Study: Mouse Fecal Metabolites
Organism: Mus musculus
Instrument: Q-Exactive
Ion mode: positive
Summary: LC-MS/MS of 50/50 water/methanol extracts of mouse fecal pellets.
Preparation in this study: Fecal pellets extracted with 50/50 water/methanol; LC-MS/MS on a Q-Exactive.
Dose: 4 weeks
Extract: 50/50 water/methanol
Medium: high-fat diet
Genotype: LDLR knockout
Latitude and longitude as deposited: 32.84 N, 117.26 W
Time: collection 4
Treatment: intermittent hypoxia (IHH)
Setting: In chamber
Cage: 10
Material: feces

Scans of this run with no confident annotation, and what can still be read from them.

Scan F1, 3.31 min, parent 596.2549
126.022(1.00) (C2H8NO3S+)
159.117(0.16) (C12H15+)
199.148(0.20) (C15H19+)
208.064(0.29) (C7H14NO4S+)
209.132(0.37) (C16H17+)
213.164(0.18) (C16H21+)
227.143(0.31) (C16H19O+)
227.178(0.14) (C17H23+)
319.241(0.41) (C24H31+)
337.252(0.72) (C24H33O+)
338.255(0.22)
345.174(0.13)
462.267(0.96) (C22H40NO9+)
463.270(0.33)
Result: [M+H]+ of C26H45NO10S2; a weak lead is 3-Sulfocholyltaurine, CC(CCC(=O)NCCS(=O)(=O)O)C1CCC2C3C(O)CC4CC(OS(=O)(=O)O)CCC4(C)C3CC(O)C12C or something close to it. Likely class: Steroids and steroid derivatives.
Candidates for C26H45NO10S2 [M+H]+, with the chance of each: 3-Sulfocholyltaurine, CC(CCC(=O)NCCS(=O)(=O)O)C1CCC2C3C(O)CC4CC(OS(=O)(=O)O)CCC4(C)C3CC(O)C12C: 40% | CC(CCC(=O)NCCS(=O)(=O)O)C1CCC2C3C(OS(=O)(=O)O)CC4CC(O)CCC4(C)C3CC(O)C12C: 13% | CC(CCC(=O)NCCS(=O)(=O)O)C1CCC2C3C(OS(=O)(=O)O)C(O)C4CC(O)CCC4(C)C3CCC12C: 6% | other: 41%

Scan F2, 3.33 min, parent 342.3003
81.070(0.01) (C6H9+)
95.085(0.02) (C7H11+)
107.086(0.01) (C8H11+)
124.076(0.01) (C7H10NO+)
126.022(0.01)
135.081(0.02) (C9H11O+)
164.070(0.01)
177.127(0.05) (C12H17O+)
188.165(0.03) (C10H22NO2+)
191.143(0.02)
193.159(0.01)
200.201(0.03) (C12H26NO+)
219.138(0.03)
342.300(1.00) (C20H40NO3+ precursor)
Result: Tentative composition C20H40NO3+.

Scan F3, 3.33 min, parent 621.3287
299.138(0.17) (C17H19N2O3+)
343.165(0.14) (C19H23N2O4+)
348.207(0.08) (C22H26N3O+)
373.176(1.00) (C20H25N2O5+)
374.179(0.24)
406.213(0.06) (C24H28N3O3+)
464.219(0.23) (C26H30N3O5+)
465.225(0.30) (C28H33O6+)
466.233(0.34) (C26H32N3O5+)
467.239(0.07)
496.245(0.08)
497.251(0.07) (C29H37O7+)
589.301(0.16) (C33H41N4O6+ (CH4O lost))
591.317(0.11) (C33H43N4O6+ (CH2O lost))
Result: Tentative composition C34H45N4O7+.

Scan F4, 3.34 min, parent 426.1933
97.101(0.05) (C7H13+)
126.022(0.14) (C2H8NO3S+)
149.096(0.08) (C10H13O+)
165.091(1.00) (C10H13O2+)
166.094(0.11)
177.091(0.09) (C11H13O2+)
189.091(0.06) (C12H13O2+)
203.107(0.19) (C13H15O2+)
205.122(0.06) (C13H17O2+)
208.064(0.08) (C7H14NO4S+)
283.168(0.12) (C19H23O2+)
301.179(0.22) (C19H25O3+)
302.182(0.05)
426.194(0.10) (C21H32NO6S+ precursor)
Result: C21H32NO6S+; most likely C21H31NO6S as [M+H]+. No structure assigned.

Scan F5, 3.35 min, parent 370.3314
60.045(0.01) (C2H6NO+)
81.070(0.01) (C6H9+)
86.097(0.01) (C5H12N+)
95.085(0.02) (C7H11+)
107.085(0.01) (C8H11+)
121.101(0.01) (C9H13+)
145.101(0.01) (C11H13+)
159.117(0.01) (C12H15+)
200.201(0.03) (C12H26NO+)
203.143(0.01) (C14H19O+)
216.196(0.04) (C12H26NO2+)
247.168(0.01)
353.247(0.03)
370.331(1.00) (C22H44NO3+ precursor)
Result: Tentative composition C22H44NO3+.

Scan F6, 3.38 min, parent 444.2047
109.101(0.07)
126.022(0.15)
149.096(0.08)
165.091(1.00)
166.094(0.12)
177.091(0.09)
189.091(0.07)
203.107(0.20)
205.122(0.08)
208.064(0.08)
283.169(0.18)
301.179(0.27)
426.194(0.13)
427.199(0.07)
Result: Neutral losses: H2O to 426.194. Small ions: 109.101 C8H13+. Formula: undetermined. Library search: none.

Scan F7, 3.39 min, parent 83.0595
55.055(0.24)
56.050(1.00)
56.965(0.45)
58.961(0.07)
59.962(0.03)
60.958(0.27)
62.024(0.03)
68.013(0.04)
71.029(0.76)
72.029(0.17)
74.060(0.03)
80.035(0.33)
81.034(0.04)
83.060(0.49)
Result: Small ions: 56.050 C3H6N+, 55.055 C4H7+. Formula: undetermined. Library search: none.

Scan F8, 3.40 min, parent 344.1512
81.070(0.35) (C6H9+)
95.086(0.50) (C7H11+)
107.085(0.32) (C8H11+)
109.101(0.34) (C8H13+)
119.086(0.33) (C9H11+)
121.101(0.32) (C9H13+)
126.022(0.62) (C2H8NO3S+)
177.127(1.00) (C12H17O+)
191.143(0.44) (C13H19O+)
193.159(0.97) (C13H21O+)
219.138(0.80) (C14H19O2+)
281.153(0.61)
327.159(0.46)
344.152(0.96) (C16H26NO5S+ precursor)
Result: Tentative composition C16H26NO5S+. A better scan would help confirm this.

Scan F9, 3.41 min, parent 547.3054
126.022(1.00) (C2H8NO3S+)
208.064(0.15) (C7H14NO4S+)
323.237(0.12)
351.231(0.13)
369.241(0.11)
387.253(0.46) (C24H35O4+)
388.255(0.14)
413.305(0.12)
431.317(0.13) (C24H47O4S+)
448.252(0.13) (C25H38NO4S+ (CH9NO4 lost))
476.246(0.21) (C26H38NO5S+ (H9NO3 lost))
494.257(0.24) (C26H40NO6S+ (2 H2O + NH3 lost))
512.268(0.58) (C26H42NO7S+ (H2O + NH3 lost))
513.271(0.23)
Result: Tentative composition C26H47N2O8S+. Another ion of the same compound would help confirm this.

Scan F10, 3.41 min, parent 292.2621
58.066(0.14) (C3H8N+)
81.070(0.04) (C6H9+)
91.054(0.51) (C7H7+)
92.057(0.05)
95.086(0.05) (C7H11+)
119.085(0.04) (C9H11+)
151.112(0.05) (C10H15O+)
159.117(0.04) (C12H15+)
200.201(0.27) (C12H26NO+ (C7H8 lost))
211.148(0.04)
229.158(0.21)
247.169(0.21)
275.168(0.05)
292.263(1.00) (C19H34NO+ precursor)
Result: C19H34NO+; most likely C19H34NO as [M]+. No structure assigned.
Candidates for C19H34NO [M]+, with the chance of each: C[N+](C)(CCCCCCCCCCO)Cc1ccccc1 (in silico): 17% | other: 83%

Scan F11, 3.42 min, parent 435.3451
81.070(0.51) (C6H9+)
95.085(0.16) (C7H11+)
99.080(0.50) (C6H11O+)
107.085(0.13) (C8H11+)
109.101(0.21) (C8H13+)
121.101(0.14) (C9H13+)
127.112(0.31) (C8H15O+)
171.081(0.35) (C12H11O+)
253.195(0.15)
255.210(0.28)
271.204(0.31)
285.148(0.35)
417.336(1.00) (C27H45O3+ (H2O lost))
418.340(0.34)
Result: C27H47O4+; most likely C27H46O4 as [M+H]+. No structure assigned. Likely class: Steroids and steroid derivatives.

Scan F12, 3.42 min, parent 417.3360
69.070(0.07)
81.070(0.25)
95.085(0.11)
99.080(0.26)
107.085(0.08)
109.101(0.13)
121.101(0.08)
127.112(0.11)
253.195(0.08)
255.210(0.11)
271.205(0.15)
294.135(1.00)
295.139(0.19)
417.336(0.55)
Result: Composition C27H45O3+; not identified further.

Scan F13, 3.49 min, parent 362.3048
58.066(0.14) (C3H8N+)
81.070(0.06) (C6H9+)
91.054(0.52) (C7H7+)
95.085(0.05) (C7H11+)
109.101(0.08) (C8H13+)
126.022(0.10)
254.247(0.12) (C16H32NO+)
270.242(0.19) (C16H32NO2+ (C7H8 lost))
272.257(0.05) (C16H34NO2+ (C7H6 lost))
281.153(0.11)
283.168(0.05)
329.174(0.05)
345.170(0.10)
362.305(1.00) (C23H40NO2+ precursor)
Result: [M]+ of C23H40NO2; a weak lead is C[N+](C)(CCCCCCCCCCCCCC(=O)O)Cc1ccccc1 or something close to it.
Candidates for C23H40NO2 [M]+, with the chance of each: C[N+](C)(CCCCCCCCCCCCCC(=O)O)Cc1ccccc1: 62% | other: 38%

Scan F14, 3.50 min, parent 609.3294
124.076(0.14) (C7H10NO+)
126.022(0.14)
180.102(1.00) (C10H14NO2+)
181.105(0.12)
287.138(0.41) (C16H19N2O3+)
301.154(0.59) (C17H21N2O3+)
302.157(0.21)
303.169(0.67) (C17H23N2O3+)
317.149(0.55) (C17H21N2O4+)
318.152(0.20)
335.236(0.15) (C24H31O+)
359.159(0.14) (C19H23N2O5+)
478.263(0.15) (C32H34N2O2+•)
484.244(0.26) (C26H34N3O6+)
Result: C33H45N4O7+; most likely C33H44N4O7 as [M+H]+. No structure assigned.
Candidates for C33H44N4O7 [M+H]+, with the chance of each: CCC1=C(C)C(Cc2[nH]c(Cc3[nH]c(CC4NC(=O)C(C)=C4CCO)c(C)c3CCC(=O)O)c(CCC(=O)O)c2C)NC1=O: 10% | other: 90%

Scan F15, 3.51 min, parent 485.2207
145.101(0.15) (C11H13+)
155.086(0.15) (C12H11+)
173.096(0.17) (C12H13O+)
183.117(0.15) (C14H15+)
209.132(0.88) (C16H17+)
210.137(0.20)
215.143(0.15) (C15H19O+)
227.143(0.23) (C16H19O+)
311.199(0.23) (C21H27O2+)
333.220(0.28)
351.232(0.47)
369.242(1.00)
370.246(0.29)
387.253(0.21) (C24H35O4+ (H2O4S lost))
Result: C24H37O8S+; most likely C24H36O8S as [M+H]+. No structure assigned. Likely class: Steroids and steroid derivatives.

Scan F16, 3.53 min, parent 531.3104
126.022(1.00) (C2H8NO3S+)
208.064(0.25) (C7H14NO4S+)
209.133(0.19)
227.143(0.26) (C16H19O+)
317.226(0.17)
319.241(0.19)
335.236(0.58)
337.252(0.39)
406.150(0.23)
460.252(0.33) (C26H38NO4S+ (H9NO3 lost))
462.267(0.59)
478.262(0.49) (C26H40NO5S+ (2 H2O + NH3 lost))
479.265(0.20)
480.277(0.36)
Result: Tentative composition C26H47N2O7S+. Likely class: Steroids and steroid derivatives.
Candidates for C26H43NO7S [M+NH4]+, with the chance of each: CC(CCC(=O)NCCS(=O)(=O)O)C1CCC2C3C(=O)C(O)C4CC(O)CCC4(C)C3CCC12C (in silico): 14% | other: 86%

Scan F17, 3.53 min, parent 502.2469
81.070(0.17) (C6H9+)
86.096(0.18)
95.086(0.20) (C7H11+)
107.085(0.16) (C8H11+)
119.086(0.19) (C9H11+)
126.022(0.24)
184.074(0.20) (C9H12O4+•)
209.133(0.45) (C16H17+)
311.200(0.18) (C21H27O2+)
333.222(0.20)
351.232(0.38)
369.242(1.00)
370.245(0.27)
387.253(0.52)
Result: Composition C24H40NO8S+; not identified further. Likely class: Steroids and steroid derivatives.

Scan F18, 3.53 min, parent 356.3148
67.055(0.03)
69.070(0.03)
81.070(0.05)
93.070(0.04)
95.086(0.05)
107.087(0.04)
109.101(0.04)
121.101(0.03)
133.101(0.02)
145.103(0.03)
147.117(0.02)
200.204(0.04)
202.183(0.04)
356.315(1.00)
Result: Tentative composition C21H42NO3+.

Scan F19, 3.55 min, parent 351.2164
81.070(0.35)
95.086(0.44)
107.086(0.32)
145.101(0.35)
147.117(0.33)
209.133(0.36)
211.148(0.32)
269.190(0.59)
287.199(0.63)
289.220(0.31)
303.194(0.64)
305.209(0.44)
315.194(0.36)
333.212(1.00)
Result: Neutral losses: 2 H2O to 315.194, CH2O2 + H2O to 287.199. Small ions: 147.117 C11H15+, 145.101 C11H13+, 107.086 C8H11+, 95.086 C7H11+, 81.070 C6H9+. Formula: undetermined. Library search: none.

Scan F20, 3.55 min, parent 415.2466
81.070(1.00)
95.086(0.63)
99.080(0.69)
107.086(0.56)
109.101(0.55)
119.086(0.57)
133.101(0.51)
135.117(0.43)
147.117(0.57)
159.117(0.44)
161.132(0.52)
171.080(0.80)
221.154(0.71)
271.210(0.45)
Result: Small ions: 161.132 C12H17+, 159.117 C12H15+, 147.117 C11H15+, 135.117 C10H15+, 133.101 C10H13+, 119.086 C9H11+, 109.101 C8H13+, 107.086 C8H11+, 95.086 C7H11+, 81.070 C6H9+. Formula: undetermined. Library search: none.

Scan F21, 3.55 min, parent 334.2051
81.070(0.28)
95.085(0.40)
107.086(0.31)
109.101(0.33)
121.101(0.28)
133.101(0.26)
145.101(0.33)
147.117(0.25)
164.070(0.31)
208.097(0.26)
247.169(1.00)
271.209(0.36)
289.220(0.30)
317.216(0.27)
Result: Small ions: 147.117 C11H15+, 145.101 C11H13+, 133.101 C10H13+, 121.101 C9H13+, 109.101 C8H13+, 107.086 C8H11+, 95.085 C7H11+, 81.070 C6H9+. Tentative formulas, best first: C16H32NO4S+ (73% of fragment height). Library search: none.

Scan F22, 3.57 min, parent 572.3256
95.086(0.09) (C7H11+)
121.101(0.08) (C9H13+)
126.022(1.00) (C2H8NO3S+)
147.117(0.09) (C11H15+)
159.117(0.18) (C12H15+)
161.132(0.12) (C12H17+)
173.132(0.09) (C13H17+)
185.133(0.10) (C14H17+)
236.059(0.24) (C8H14NO5S+)
319.241(0.24)
365.284(0.14) (C26H37O+)
411.289(0.12) (C27H39O3+)
500.283(0.16) (C29H42NO4S+ (H8O4 lost))
518.294(0.15) (C29H44NO5S+ (3 H2O lost))
Result: C29H50NO8S+; most likely C29H49NO8S as [M+H]+. No structure assigned. Likely class: Steroids and steroid derivatives.

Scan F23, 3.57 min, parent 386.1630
81.070(0.09) (C6H9+)
95.085(0.13) (C7H11+)
126.022(0.83) (C2H8NO3S+)
149.096(0.41) (C10H13O+)
165.091(1.00) (C10H13O2+)
166.094(0.11)
191.070(0.27) (C11H11O3+)
215.143(0.24) (C15H19O+)
233.153(0.21) (C15H21O2+)
234.079(0.14) (C9H16NO4S+)
243.138(0.19) (C16H19O2+)
261.148(0.37) (C16H21O3+)
351.232(0.19)
369.242(0.23)
Result: C18H28NO6S+; most likely C18H27NO6S as [M+H]+. No structure assigned.
Candidates for C18H27NO6S [M+H]+, with the chance of each: alpha-CEHC taurine, Cc1c(C)c2c(c(C)c1O)CCC(C)(CCC(=O)NCCS(=O)(=O)O)O2: 32% | other: 68%

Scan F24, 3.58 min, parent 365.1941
95.085(0.27) (C7H11+)
107.086(0.22) (C8H11+)
121.101(0.21) (C9H13+)
126.022(1.00)
194.191(0.21)
240.196(0.24)
267.174(0.73) (C19H23O+ (CH6O5 lost))
273.185(0.25) (C18H25O2+ (C2H4O4 lost))
285.184(0.48) (C19H25O2+ (CH4O4 lost))
319.190(0.34) (C19H27O4+ (CH2O2 lost))
330.173(0.92)
331.190(0.46)
348.184(0.39)
365.196(0.23) (C20H29O6+ precursor)
Result: Tentative composition C20H29O6+.

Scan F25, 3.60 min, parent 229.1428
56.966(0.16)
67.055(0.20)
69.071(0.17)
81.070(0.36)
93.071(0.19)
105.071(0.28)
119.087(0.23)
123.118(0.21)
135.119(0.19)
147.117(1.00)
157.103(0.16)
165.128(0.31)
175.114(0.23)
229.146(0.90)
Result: Neutral losses: CH2O2 + H2O to 165.128. Small ions: 165.128 C11H17O+, 93.071 C7H9+, 81.070 C6H9+, 69.071 C5H9+, 67.055 C5H7+. Formula: undetermined. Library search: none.

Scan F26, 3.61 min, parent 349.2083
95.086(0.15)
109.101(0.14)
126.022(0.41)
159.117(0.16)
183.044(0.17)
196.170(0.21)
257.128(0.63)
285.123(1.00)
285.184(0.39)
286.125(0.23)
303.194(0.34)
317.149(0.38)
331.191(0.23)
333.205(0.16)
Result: Small ions: 109.101 C8H13+, 95.086 C7H11+. Formula: undetermined. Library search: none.

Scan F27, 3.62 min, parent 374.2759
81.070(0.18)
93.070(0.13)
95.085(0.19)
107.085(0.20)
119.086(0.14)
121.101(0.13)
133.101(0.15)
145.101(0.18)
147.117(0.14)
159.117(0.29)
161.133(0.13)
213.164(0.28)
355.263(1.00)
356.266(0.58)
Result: Composition C24H37O3+; not identified further. Likely class: Steroids and steroid derivatives. What was isolated is the M+1 isotope of that ion.

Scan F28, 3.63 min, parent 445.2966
81.070(0.42) (C6H9+)
93.070(0.34) (C7H9+)
95.085(0.59) (C7H11+)
107.086(0.37) (C8H11+)
119.086(0.34) (C9H11+)
133.101(0.39) (C10H13+)
145.101(0.49) (C11H13+)
155.085(0.34) (C12H11+)
159.119(0.36)
165.091(0.93) (C10H13O2+)
175.112(0.36) (C12H15O+)
409.273(0.35) (C27H37O3+ (2 H2O lost))
427.285(1.00) (C27H39O4+ (H2O lost))
428.288(0.39)
Result: Composition C27H41O5+; not identified further. Likely class: Steroids and steroid derivatives. A better scan would help confirm this.

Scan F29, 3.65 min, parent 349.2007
81.070(0.34) (C6H9+)
95.086(0.31) (C7H11+)
107.085(0.34) (C8H11+)
109.101(0.30) (C8H13+)
126.022(0.66)
159.117(0.27) (C12H15+)
196.170(0.27)
257.128(0.75)
285.122(1.00)
285.184(0.49) (C19H25O2+ (CH2O2 + H2O lost))
303.195(0.49) (C19H27O3+ (CH2O2 lost))
317.149(0.40)
331.194(0.35)
349.204(0.34) (C20H29O5+ precursor)
Result: C20H29O5+; most likely C20H28O5 as [M+H]+. No structure assigned.
